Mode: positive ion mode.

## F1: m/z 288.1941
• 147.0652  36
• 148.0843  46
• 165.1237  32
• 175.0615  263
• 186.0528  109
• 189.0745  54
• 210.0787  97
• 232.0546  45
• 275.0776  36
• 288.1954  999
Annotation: Ion formula probably C18H26NO2+. Eluted at 11.2 min.

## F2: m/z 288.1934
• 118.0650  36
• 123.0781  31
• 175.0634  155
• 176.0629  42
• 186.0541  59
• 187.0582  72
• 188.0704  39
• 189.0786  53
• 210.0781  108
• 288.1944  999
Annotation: Composition C18H26NO2+; not identified further. A better scan would help confirm this. Eluted at 11.2 min.

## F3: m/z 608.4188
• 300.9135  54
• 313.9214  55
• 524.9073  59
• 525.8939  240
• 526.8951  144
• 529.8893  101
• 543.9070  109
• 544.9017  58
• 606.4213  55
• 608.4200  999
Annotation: Ion formula probably C36H60NNaO3P+. This ion alone may not settle the call. Eluted at 11.3 min.

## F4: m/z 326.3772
• 98.9850  17
• 138.0656  21
• 181.0446  17
• 183.0587  17
• 186.2204  235 C12H28N+
• 187.2240  54
• 192.0791  29
• 195.0996  17
• 265.0031  15
• 326.3751  999 C22H48N+ (precursor)
Annotation: [M]+ of C22H48N; a weak lead is Didecyl-dimethylammonium, CCCCCCCCCC[N+](C)(C)CCCCCCCCCC or something close to it. A better scan would help confirm this. Confidence 0.58. Eluted at 11.4 min.
Chance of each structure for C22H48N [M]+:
  Didecyl-dimethylammonium, CCCCCCCCCC[N+](C)(C)CCCCCCCCCC: 0.58
  something else: 0.42

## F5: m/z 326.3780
• 123.0409  24
• 124.0455  15
• 137.0594  29
• 141.0619  15
• 152.0341  15
• 180.0738  14
• 184.2088  29
• 186.2208  273 C12H28N+
• 187.2237  45
• 326.3773  999 C22H48N+ (precursor)
Annotation: [M]+ of C22H48N; probably Didecyl-dimethylammonium, CCCCCCCCCC[N+](C)(C)CCCCCCCCCC or a near isomer. Class: Organonitrogen compounds. Confidence 0.83. Eluted at 11.5 min.
Chance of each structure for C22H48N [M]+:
  Didecyl-dimethylammonium, CCCCCCCCCC[N+](C)(C)CCCCCCCCCC: 0.33
  something else: 0.67

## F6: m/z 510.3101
• 132.0801  645 C9H10N+
• 133.0839  67
• 136.0381  94 C7H6NO2+
• 137.0374  59
• 248.1631  495 C15H22NO2+
• 249.1701  93 C15H23NO2+•
• 351.1831  65 C25H23N2+
• 398.1882  61
• 508.3393  73
• 510.3117  999 C33H40N3O2+ (precursor)
Annotation: Likely Cyasorb, CCCCCCCCOc1ccc(-c2nc(-c3ccc(C)cc3C)nc(-c3ccc(C)cc3C)n2)c(O)c1 (C33H39N3O2, [M+H]+). Confidence 0.79. Eluted at 11.5 min.
Chance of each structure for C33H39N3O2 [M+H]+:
  Cyasorb, CCCCCCCCOc1ccc(-c2nc(-c3ccc(C)cc3C)nc(-c3ccc(C)cc3C)n2)c(O)c1: 0.79
  something else: 0.21

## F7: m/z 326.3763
• 121.0621  14
• 156.1790  15
• 175.1519  13
• 186.2205  341 C12H28N+
• 187.2260  21
• 193.0864  14
• 193.1217  14
• 229.1093  13
• 251.1254  12
• 326.3772  999 C22H48N+ (precursor)
Annotation: [M]+ of C22H48N; probably Didecyl-dimethylammonium, CCCCCCCCCC[N+](C)(C)CCCCCCCCCC or a near isomer. A better scan would help confirm this. Confidence 0.88. Eluted at 11.7 min.
Chance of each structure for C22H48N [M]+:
  Didecyl-dimethylammonium, CCCCCCCCCC[N+](C)(C)CCCCCCCCCC: 0.88
  something else: 0.12

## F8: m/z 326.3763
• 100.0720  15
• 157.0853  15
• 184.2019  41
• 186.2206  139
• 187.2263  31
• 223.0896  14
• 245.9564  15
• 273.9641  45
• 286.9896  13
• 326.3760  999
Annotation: [M]+ of C22H48N; probably Didecyl-dimethylammonium, CCCCCCCCCC[N+](C)(C)CCCCCCCCCC or a near isomer. Eluted at 11.8 min.

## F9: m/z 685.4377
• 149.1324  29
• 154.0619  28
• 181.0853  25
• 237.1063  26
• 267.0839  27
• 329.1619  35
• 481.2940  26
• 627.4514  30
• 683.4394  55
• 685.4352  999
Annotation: Ion formula probably C42H63NaO4P+. This ion alone may not settle the call. Eluted at 12.0 min.

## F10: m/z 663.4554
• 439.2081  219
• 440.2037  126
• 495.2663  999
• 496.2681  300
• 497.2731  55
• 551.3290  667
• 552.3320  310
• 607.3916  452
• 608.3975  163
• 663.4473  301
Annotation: Ion formula probably C42H64O4P+. A better scan would help confirm this. Eluted at 12.0 min.

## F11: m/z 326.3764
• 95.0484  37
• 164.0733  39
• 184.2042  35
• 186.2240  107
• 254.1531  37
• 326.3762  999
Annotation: Composition C22H48N+; not identified further. Eluted at 12.0 min.

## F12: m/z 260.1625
• 147.0635  51
• 148.0728  63
• 159.0468  64
• 175.0617  508 C10H9NO2+•
• 176.0712  131
• 188.0749  54
• 258.1519  61
• 260.1630  999 C16H22NO2+ (precursor)
Annotation: Likely 2-heptyl-3-hydroxy-4(1H)-Quinolone, CCCCCCCc1nc2ccccc2c(O)c1O (C16H21NO2, [M+H]+). A better scan would help confirm this. Confidence 0.72. Eluted at 12.1 min.
Chance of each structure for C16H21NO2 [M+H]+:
  2-heptyl-3-hydroxy-4(1H)-Quinolone, CCCCCCCc1nc2ccccc2c(O)c1O: 0.72
  something else: 0.28

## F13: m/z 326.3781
• 91.0561  16
• 183.0594  20
• 184.8886  14
• 186.2198  167 C12H28N+
• 187.2250  45
• 202.0881  13
• 229.1046  15
• 245.9578  25
• 253.1149  15
• 326.3768  999 C22H48N+ (precursor)
Annotation: Composition C22H48N+; not identified further. Class: Organonitrogen compounds. A better scan would help confirm this. Confidence 0.98. Eluted at 12.2 min.

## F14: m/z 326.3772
• 69.0689  15 C5H9+
• 98.9808  17
• 157.0816  30
• 184.2038  72
• 186.2201  185 C12H28N+
• 187.2218  19
• 191.0338  13
• 255.1204  25
• 310.3458  16 C21H44N+ (CH4 lost)
• 326.3768  999 C22H48N+ (precursor)
Annotation: [M]+ of C22H48N; probably Didecyl-dimethylammonium, CCCCCCCCCC[N+](C)(C)CCCCCCCCCC or a near isomer. Confidence 0.83. Eluted at 12.2 min.
Chance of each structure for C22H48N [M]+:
  Didecyl-dimethylammonium, CCCCCCCCCC[N+](C)(C)CCCCCCCCCC: 0.33
  something else: 0.67

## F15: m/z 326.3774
• 157.0813  33
• 181.0822  28
• 184.2018  33
• 186.2199  243 C12H28N+
• 187.2262  21
• 197.0771  19
• 239.1262  20
• 245.9559  35
• 255.1166  18
• 326.3762  999 C22H48N+ (precursor)
Annotation: [M]+ of C22H48N; a weak lead is Didecyl-dimethylammonium, CCCCCCCCCC[N+](C)(C)CCCCCCCCCC or something close to it. Confidence 0.57. Eluted at 12.2 min.
Chance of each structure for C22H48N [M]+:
  Didecyl-dimethylammonium, CCCCCCCCCC[N+](C)(C)CCCCCCCCCC: 0.33
  something else: 0.67

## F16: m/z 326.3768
• 135.0031  15
• 183.0629  19
• 184.2034  47
• 186.2203  185 C12H28N+
• 187.2213  48
• 188.1674  15
• 210.0824  13
• 245.9593  22
• 273.9682  26
• 326.3763  999 C22H48N+ (precursor)
Annotation: [M]+ of C22H48N; probably Didecyl-dimethylammonium, CCCCCCCCCC[N+](C)(C)CCCCCCCCCC or a near isomer. Confidence 0.83. Eluted at 12.5 min.
Chance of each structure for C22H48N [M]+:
  Didecyl-dimethylammonium, CCCCCCCCCC[N+](C)(C)CCCCCCCCCC: 0.33
  something else: 0.67

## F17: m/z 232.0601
• 144.9921  262 C3H6NaO3S+ (C4H9NO lost)
• 172.1109  59
• 175.0622  63
• 191.1248  53
• 232.0608  999 C7H15NNaO4S+ (precursor)
Annotation: Likely 3[N-Morpholino]propane sulfonic acid, O=S(=O)(O)CCCN1CCOCC1 (C7H15NO4S, [M+Na]+). A better scan would help confirm this. Confidence 0.87. Eluted at 12.5 min.
Chance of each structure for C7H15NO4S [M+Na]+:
  3[N-Morpholino]propane sulfonic acid, O=S(=O)(O)CCCN1CCOCC1: 0.87
  something else: 0.13

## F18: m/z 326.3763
• 104.9912  24
• 158.0911  8
• 184.8802  9
• 186.2203  267 C12H28N+
• 187.2249  20
• 210.0794  11
• 232.0564  11
• 268.2603  12
• 269.1357  13
• 326.3761  999 C22H48N+ (precursor)
Annotation: [M]+ of C22H48N; a weak lead is Didecyl-dimethylammonium, CCCCCCCCCC[N+](C)(C)CCCCCCCCCC or something close to it. Confidence 0.67. Eluted at 12.6 min.
Chance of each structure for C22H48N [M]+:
  Didecyl-dimethylammonium, CCCCCCCCCC[N+](C)(C)CCCCCCCCCC: 0.67
  something else: 0.33

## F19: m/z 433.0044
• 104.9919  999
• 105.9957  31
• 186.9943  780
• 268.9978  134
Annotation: Probably not a sample metabolite as such: salt cluster ion, C10H15O10Na6+. Confidence 0.87. Eluted at 12.7 min.

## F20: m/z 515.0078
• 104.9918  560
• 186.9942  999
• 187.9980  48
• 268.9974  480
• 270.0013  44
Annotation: Probably not a sample metabolite as such: salt cluster ion, C12H18O12Na7+. Confidence 0.65. Eluted at 12.7 min.

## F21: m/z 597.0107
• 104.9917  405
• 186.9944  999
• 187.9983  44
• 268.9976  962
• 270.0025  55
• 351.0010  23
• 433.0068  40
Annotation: Probably not a sample metabolite as such: salt cluster ion, C14H21O14Na8+. Confidence 0.94. Eluted at 12.7 min.

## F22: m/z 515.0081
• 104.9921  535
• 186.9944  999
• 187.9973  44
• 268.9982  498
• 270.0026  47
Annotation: Probably not a sample metabolite as such: salt cluster ion, C12H18O12Na7+. Confidence 0.65. Eluted at 12.7 min.

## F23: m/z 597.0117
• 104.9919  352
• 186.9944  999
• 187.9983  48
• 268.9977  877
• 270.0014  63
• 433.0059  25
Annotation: Probably not a sample metabolite as such: salt cluster ion, C14H21O14Na8+. Confidence 0.94. Eluted at 12.7 min.

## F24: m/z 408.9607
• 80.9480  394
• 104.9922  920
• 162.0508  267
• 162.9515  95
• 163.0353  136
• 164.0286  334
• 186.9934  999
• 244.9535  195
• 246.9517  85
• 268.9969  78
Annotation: Probably not a sample metabolite as such: salt cluster ion, C8H12O8ClNa6+. Confidence 0.94. Eluted at 12.8 min.

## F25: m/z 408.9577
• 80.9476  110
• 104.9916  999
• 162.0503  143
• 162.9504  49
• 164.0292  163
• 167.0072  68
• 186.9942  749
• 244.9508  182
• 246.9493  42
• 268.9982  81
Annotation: Probably not a sample metabolite as such: salt cluster ion, C8H12O8ClNa6+. Confidence 0.94. Eluted at 12.8 min.

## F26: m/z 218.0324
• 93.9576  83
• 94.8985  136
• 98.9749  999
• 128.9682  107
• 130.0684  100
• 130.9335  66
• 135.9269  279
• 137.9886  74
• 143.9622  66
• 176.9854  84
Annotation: Reads as inorganic or metal-containing ion. Confidence 0.65. Eluted at 13.5 min.

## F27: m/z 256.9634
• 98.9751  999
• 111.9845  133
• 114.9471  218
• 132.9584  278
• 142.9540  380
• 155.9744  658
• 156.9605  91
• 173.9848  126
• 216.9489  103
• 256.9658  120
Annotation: Reads as inorganic or metal-containing ion. Confidence 0.80. Eluted at 13.6 min.

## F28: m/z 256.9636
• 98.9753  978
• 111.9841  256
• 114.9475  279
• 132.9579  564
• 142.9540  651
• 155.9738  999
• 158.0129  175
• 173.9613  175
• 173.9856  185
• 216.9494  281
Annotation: Reads as inorganic or metal-containing ion. Confidence 0.80. Eluted at 13.6 min.

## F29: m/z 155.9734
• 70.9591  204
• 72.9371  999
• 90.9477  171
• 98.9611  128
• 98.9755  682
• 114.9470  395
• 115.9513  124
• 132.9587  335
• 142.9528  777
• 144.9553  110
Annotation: Reads as inorganic or metal-containing ion. Confidence 0.80. Eluted at 13.7 min.

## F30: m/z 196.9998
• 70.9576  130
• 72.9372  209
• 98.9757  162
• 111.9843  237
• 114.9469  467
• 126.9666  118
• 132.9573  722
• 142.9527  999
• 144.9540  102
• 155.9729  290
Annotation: Reads as inorganic or metal-containing ion. Confidence 0.80. Eluted at 13.7 min.

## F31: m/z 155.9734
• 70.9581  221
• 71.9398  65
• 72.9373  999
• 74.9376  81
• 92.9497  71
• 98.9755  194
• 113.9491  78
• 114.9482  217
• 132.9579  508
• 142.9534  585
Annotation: Reads as inorganic or metal-containing ion. Confidence 0.80. Eluted at 13.7 min.

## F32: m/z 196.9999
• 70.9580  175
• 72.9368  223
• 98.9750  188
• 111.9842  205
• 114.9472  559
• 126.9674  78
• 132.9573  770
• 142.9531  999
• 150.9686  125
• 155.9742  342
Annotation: Reads as inorganic or metal-containing ion. Confidence 0.80. Eluted at 13.7 min.

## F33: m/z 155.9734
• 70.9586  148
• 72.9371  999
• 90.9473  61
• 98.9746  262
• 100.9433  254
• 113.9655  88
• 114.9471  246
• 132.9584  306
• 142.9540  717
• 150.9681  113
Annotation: Reads as inorganic or metal-containing ion. Confidence 0.80. Eluted at 13.7 min.

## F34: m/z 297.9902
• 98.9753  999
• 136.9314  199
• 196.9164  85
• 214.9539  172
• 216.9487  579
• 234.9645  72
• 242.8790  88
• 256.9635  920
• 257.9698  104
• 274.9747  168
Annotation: Reads as inorganic or metal-containing ion. Confidence 0.80. Eluted at 13.7 min.

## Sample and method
Source: Pseudomonas aeruginosa
Acquired on: impact
Medium: SDSU artificial sputum medium
Porcine gastric mucin % w/v: 2
Time: 72 h
Strain: PAO1
Setting: static 24-well plate, 37 C
Title: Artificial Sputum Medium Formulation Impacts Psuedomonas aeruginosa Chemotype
